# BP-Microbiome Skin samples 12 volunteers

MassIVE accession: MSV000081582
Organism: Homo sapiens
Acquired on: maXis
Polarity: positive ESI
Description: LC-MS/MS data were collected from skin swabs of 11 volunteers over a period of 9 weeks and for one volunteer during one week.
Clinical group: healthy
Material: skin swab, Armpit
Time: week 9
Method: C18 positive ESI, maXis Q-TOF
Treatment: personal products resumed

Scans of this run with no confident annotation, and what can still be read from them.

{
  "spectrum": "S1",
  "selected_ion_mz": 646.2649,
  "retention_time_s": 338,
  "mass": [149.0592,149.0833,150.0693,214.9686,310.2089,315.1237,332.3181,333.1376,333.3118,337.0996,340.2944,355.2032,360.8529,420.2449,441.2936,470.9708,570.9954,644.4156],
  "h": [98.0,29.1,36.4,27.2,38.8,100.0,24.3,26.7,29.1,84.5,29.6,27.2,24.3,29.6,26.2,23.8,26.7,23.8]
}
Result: Tentative composition C36H40NO10+. This ion alone may not settle the call.

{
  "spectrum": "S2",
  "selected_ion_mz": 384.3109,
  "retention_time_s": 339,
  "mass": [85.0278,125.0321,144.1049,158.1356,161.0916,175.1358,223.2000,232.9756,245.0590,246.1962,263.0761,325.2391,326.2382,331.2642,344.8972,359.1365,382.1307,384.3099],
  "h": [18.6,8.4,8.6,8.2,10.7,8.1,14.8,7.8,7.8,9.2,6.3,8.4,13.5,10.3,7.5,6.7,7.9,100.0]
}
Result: Tentative composition C22H42NO4+.

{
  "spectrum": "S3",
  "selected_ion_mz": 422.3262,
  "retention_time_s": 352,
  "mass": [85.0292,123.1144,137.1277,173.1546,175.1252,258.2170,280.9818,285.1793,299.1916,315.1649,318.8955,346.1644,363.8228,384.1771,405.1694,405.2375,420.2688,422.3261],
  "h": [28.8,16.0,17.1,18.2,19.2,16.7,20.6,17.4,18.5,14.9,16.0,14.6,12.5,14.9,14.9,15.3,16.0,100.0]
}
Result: Tentative composition C23H45NNaO4+. This ion alone may not settle the call. Much of the strong signal is not assigned to this ion.

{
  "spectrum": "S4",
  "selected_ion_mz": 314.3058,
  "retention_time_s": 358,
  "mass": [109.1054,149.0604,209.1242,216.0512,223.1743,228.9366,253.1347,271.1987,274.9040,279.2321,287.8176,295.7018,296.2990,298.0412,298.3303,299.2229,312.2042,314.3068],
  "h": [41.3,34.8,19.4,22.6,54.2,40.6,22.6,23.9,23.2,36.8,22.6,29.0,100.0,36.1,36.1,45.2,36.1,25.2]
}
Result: Ion formula C19H40NO2+; adduct and structure open. A better scan would help confirm this. Much of the strong signal is not assigned to this ion.

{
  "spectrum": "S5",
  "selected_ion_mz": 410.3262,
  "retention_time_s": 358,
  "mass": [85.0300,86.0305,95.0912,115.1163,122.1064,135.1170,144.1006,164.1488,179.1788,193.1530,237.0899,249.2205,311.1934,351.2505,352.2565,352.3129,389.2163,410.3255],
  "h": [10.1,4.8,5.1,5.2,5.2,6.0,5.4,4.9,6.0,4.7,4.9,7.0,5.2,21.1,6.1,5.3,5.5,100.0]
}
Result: Tentative composition C24H44NO4+.

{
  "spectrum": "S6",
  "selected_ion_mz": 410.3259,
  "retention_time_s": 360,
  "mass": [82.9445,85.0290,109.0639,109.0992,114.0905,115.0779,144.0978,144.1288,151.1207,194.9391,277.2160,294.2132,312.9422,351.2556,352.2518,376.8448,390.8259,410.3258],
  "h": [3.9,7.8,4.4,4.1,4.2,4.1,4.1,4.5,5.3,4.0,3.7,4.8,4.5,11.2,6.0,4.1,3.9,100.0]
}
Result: Tentative composition C24H44NO4+.

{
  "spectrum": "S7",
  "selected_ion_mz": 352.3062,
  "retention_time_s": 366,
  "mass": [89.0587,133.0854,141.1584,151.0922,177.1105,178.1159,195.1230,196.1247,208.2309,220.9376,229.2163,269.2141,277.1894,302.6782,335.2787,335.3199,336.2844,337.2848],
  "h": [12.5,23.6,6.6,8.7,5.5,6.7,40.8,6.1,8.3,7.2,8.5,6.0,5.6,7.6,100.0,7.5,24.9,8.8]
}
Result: Ion C18H42NO5+, likely [M+NH4]+ of C18H38O5; structure open. Class: Organooxygen compounds. A better scan would help confirm this.
Peak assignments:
  195.1230 C8H19O5+
  335.2787 C18H39O5+ loss of NH3
Ranked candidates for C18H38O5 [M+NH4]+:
  0.44 2-[2-[2-(2-decoxyethoxy)ethoxy]ethoxy]ethanol, CCCCCCCCCCOCCOCCOCCOCCO
  0.05 2-[2-[2-[2-(2-methylnonoxy)ethoxy]ethoxy]ethoxy]ethanol, CCCCCCCC(C)COCCOCCOCCOCCO
  0.05 2-[2-[2-[2-(8-methylnonoxy)ethoxy]ethoxy]ethoxy]ethanol, CC(C)CCCCCCCOCCOCCOCCOCCO
  0.04 2-[2-[2-[2-(2-propylheptoxy)ethoxy]ethoxy]ethoxy]ethanol, CCCCCC(CCC)COCCOCCOCCOCCO
  0.42 none of these

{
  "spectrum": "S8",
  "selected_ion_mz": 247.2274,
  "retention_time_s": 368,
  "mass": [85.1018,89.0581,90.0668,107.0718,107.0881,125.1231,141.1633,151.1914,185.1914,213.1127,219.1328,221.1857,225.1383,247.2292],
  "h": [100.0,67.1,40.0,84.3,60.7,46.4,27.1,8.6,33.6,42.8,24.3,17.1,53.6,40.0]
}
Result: Tentative composition C14H31O3+.
